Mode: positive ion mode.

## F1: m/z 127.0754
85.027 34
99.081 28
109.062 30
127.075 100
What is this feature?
Ion C7H11O2+, likely [M+H]+ of C7H10O2; structure open. (p = 0.85). Retention 0.8 min.
Chance of each structure for C7H10O2 [M+H]+: 0.09 hept-6-ene-2,4-dione, C=CCC(=O)CC(C)=O; 0.07 3,4-Dimethyl-1,2-cyclopentanedione, CC1CC(=O)C(=O)C1C; 0.05 1-cyclopropyl-3-hydroxy-2-methylprop-2-en-1-one, CC(=CO)C(=O)C1CC1; 0.05 2,2,4-trimethylfuran-3-one, CC1=COC(C)(C)C1=O; 0.74 something else
Peaks: 127.075 = precursor; 99.081 = C6H11O+ (CO lost); 85.027 = C4H5O2+ (C3H6 lost)

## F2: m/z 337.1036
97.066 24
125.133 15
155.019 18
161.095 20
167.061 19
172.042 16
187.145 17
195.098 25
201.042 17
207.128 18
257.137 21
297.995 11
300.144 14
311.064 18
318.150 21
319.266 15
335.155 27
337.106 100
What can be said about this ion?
The ion is C18H18NaO5+. Another ion of the same compound would help confirm this. Much of the strong signal is not assigned to this ion. Retention 0.8 min.

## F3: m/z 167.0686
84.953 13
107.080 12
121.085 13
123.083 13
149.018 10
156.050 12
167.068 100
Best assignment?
Tentative composition C7H12NaO3+. Another ion of the same compound would help confirm this. Retention 0.8 min.

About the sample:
Acquired on: maXis
Run type: blank
Method: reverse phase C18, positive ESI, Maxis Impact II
Dataset: Lululemon clothes study
Repository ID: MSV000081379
